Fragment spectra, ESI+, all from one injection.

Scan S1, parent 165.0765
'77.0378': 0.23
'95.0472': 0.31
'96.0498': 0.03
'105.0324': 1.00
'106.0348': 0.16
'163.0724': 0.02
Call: Formula candidates: C7H9N4O+ 0.30. It comes off at 411 s.

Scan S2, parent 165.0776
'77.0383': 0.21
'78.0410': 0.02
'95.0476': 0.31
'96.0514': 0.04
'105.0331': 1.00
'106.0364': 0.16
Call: Formula candidates: C7H9N4O+ 0.81. It comes off at 408 s.

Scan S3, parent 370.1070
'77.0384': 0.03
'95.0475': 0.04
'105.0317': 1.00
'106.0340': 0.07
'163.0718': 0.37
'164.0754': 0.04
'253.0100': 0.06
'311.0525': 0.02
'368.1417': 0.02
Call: Formula candidates: C16H18F2N3O3S+ 0.79; C15H20N3O6S+ 0.21. Top candidate: [M+H]+ of C16H17F2N3O3S. Assuming C16H18F2N3O3S+: peaks explained: 253.0100 C10H6FN2O3S+, 163.0718 C6H12FN2S+. It comes off at 408 s.

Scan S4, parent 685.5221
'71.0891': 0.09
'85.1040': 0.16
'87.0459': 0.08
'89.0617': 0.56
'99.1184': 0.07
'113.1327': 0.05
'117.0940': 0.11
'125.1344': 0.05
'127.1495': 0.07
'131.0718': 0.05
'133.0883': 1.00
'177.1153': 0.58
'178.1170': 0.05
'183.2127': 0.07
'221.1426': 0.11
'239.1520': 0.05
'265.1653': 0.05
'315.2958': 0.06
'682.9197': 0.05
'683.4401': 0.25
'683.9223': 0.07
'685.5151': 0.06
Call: Small ions: 127.1495 C9H19+, 113.1327 C8H17+, 99.1184 C7H15+, 89.0617 C4H9O2+, 87.0459 C4H7O2+. Possible markers: 89.0617 (polyethylene glycol unit). It comes off at 439 s.

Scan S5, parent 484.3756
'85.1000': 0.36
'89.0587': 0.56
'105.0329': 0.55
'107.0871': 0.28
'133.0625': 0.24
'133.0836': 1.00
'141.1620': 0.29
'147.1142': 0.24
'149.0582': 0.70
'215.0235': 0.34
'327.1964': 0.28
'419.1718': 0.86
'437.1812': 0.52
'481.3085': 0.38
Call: Small ions: 107.0871 C8H11+, 89.0587 C4H9O2+, 85.1000 C6H13+. Possible markers: 89.0587 (polyethylene glycol unit). It comes off at 390 s.

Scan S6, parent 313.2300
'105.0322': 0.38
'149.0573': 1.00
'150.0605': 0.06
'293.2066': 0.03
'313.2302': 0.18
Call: Tentative composition C18H31O4+. The selected precursor is its M+2 isotope peak. It comes off at 380 s.

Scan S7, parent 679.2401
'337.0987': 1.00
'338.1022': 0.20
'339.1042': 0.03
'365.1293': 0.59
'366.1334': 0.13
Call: Formula candidates: C36H39O13+ 0.17; C29H43O18+ 0.08. It comes off at 396 s.

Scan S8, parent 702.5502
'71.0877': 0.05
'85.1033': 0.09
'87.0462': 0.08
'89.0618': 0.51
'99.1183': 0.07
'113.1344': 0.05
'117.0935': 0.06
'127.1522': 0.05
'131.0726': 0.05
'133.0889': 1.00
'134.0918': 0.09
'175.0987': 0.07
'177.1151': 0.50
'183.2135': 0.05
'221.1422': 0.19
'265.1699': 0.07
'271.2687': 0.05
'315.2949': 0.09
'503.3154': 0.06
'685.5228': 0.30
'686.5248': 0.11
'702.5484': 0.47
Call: Neutral losses: NH3 to 685.5228. Small ions: 99.1183 C7H15+. It comes off at 437 s.

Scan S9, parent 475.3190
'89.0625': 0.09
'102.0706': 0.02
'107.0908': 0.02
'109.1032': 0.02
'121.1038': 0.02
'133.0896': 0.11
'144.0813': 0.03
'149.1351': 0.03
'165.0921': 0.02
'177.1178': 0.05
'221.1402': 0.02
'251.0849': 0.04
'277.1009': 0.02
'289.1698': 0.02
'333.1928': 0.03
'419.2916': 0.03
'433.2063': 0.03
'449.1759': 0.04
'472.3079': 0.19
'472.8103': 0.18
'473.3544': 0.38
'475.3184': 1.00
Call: Tentative composition C27H43N2O5+. This spectrum alone may not be enough to confirm it. It comes off at 433 s.

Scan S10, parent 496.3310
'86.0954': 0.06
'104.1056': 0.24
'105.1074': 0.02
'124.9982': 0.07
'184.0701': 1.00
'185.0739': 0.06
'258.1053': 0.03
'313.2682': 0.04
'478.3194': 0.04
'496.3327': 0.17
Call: Small ions: 104.1056 C5H14NO+, 86.0954 C5H12N+. Possible markers: 104.1056 (choline). It comes off at 393 s.

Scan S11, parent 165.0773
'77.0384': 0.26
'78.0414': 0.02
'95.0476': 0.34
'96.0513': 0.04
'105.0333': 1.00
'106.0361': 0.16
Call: Formula candidates: C7H9N4O+ 0.81. It comes off at 409 s.

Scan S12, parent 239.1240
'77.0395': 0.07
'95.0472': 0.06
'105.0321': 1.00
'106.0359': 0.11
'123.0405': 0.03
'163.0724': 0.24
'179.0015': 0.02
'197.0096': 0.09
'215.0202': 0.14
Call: Formula candidates: C8H19N2O6+ 0.40. It comes off at 370 s.

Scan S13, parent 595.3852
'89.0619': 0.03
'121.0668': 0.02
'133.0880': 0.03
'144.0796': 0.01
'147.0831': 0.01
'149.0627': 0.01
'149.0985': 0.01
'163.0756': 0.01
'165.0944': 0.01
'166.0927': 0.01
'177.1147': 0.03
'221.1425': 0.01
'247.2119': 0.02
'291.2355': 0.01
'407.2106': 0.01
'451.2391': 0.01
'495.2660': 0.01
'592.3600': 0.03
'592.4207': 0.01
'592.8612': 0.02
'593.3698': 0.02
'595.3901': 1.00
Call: Tentative composition C31H56NaO9+. Another ion of the same compound would help confirm this. It comes off at 428 s.

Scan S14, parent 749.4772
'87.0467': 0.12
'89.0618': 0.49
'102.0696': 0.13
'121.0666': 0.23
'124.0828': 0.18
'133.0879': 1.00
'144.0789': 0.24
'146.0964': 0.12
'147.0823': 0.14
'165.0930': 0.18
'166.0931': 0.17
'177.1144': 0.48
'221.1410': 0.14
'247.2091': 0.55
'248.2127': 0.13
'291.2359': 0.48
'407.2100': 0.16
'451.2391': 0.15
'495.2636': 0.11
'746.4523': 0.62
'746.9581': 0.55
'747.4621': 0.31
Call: Small ions: 89.0618 C4H9O2+. Possible markers: 89.0618 (polyethylene glycol unit). It comes off at 418 s.

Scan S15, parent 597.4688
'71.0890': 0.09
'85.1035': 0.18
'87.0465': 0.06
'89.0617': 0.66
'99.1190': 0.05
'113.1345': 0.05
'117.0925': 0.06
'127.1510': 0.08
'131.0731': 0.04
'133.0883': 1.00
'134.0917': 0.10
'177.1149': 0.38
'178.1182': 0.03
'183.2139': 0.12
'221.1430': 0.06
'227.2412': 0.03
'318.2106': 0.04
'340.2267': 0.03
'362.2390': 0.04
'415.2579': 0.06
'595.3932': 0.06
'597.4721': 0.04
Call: Small ions: 113.1345 C8H17+, 89.0617 C4H9O2+. Possible markers: 89.0617 (polyethylene glycol unit). It comes off at 443 s.

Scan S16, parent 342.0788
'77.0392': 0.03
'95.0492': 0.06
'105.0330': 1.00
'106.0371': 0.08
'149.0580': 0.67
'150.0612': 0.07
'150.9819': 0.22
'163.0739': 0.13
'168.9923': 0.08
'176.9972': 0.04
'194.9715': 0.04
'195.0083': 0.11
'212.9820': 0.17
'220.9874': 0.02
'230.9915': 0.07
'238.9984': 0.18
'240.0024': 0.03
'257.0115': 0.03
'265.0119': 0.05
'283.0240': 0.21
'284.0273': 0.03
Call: Probably not a sample metabolite as such: calcium adduct ion, CaC17H19N2OCl+. It comes off at 361 s.

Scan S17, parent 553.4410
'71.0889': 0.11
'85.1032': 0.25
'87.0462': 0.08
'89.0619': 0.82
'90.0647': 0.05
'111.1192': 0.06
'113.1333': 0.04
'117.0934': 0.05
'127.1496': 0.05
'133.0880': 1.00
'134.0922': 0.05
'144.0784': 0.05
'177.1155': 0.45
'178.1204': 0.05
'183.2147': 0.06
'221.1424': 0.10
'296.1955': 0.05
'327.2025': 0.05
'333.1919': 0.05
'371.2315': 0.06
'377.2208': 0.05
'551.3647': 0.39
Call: Tentative composition C28H61N2O8+. Another ion of the same compound would help confirm this. It comes off at 440 s.
Peak assignments: 85.1032: C6H13+ | 113.1333: C8H17+ | 127.1496: C9H19+ | 327.2025: C14H31O8+

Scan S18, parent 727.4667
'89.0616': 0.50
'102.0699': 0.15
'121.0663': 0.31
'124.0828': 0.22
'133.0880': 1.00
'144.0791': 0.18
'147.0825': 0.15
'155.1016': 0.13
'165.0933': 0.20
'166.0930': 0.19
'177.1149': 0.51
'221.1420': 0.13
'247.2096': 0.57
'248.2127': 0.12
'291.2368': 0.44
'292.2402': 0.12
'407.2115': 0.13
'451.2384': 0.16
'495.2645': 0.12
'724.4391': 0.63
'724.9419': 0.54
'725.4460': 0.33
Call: Tentative composition C37H68NaO12+. Another ion of the same compound would help confirm this. It comes off at 418 s.

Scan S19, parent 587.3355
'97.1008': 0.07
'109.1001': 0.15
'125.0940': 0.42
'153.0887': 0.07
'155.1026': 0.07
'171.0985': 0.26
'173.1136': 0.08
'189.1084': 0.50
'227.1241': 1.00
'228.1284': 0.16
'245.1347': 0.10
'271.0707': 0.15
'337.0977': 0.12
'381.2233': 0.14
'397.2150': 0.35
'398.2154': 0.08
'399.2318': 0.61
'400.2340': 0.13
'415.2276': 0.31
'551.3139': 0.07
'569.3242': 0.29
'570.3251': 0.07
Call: Neutral losses: H2O to 569.3242. Small ions: 97.1008 C7H13+. It comes off at 374 s.

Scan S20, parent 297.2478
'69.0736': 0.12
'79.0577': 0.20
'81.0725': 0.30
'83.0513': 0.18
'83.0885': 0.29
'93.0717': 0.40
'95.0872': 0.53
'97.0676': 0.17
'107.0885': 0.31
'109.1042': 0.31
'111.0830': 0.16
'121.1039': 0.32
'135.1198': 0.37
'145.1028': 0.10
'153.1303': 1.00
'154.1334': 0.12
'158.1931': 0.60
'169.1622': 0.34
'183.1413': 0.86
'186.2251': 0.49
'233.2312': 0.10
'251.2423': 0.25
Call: Neutral losses: CH2O2 to 251.2423. Small ions: 95.0872 C7H11+, 93.0717 C7H9+. It comes off at 427 s.

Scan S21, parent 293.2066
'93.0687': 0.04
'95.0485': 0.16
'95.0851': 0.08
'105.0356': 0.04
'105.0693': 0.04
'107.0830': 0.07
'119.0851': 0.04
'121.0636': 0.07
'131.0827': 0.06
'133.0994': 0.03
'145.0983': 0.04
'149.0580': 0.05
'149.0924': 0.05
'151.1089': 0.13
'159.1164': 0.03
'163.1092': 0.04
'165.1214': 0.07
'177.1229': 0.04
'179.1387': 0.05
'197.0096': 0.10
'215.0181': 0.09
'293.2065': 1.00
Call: Tentative composition C16H30NaO3+. This scan alone may not settle the call. It comes off at 375 s.
Peak assignments: 149.0580: C7H10NaO2+ | 149.0924: C8H14NaO+ | 151.1089: C8H16NaO+ | 163.1092: C9H16NaO+ | 293.2065: C16H30NaO3+ (precursor)

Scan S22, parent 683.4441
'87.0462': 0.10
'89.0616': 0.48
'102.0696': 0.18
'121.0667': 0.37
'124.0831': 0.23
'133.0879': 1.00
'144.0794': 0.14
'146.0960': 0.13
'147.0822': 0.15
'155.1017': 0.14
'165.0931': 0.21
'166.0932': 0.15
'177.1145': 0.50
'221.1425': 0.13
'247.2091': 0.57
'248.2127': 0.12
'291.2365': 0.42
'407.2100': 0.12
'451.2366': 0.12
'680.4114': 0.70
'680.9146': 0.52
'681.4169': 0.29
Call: Tentative composition C35H64NaO11+. This scan alone may not settle the call. It comes off at 418 s.

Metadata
Species: Homo sapiens
Acquired on: maXis
Preparation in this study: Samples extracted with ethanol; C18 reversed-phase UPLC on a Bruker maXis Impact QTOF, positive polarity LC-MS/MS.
Method: C18 RP-UPLC maXis Impact positive mode
Material: feces
Clinical group: healthy late preterm infant
Repository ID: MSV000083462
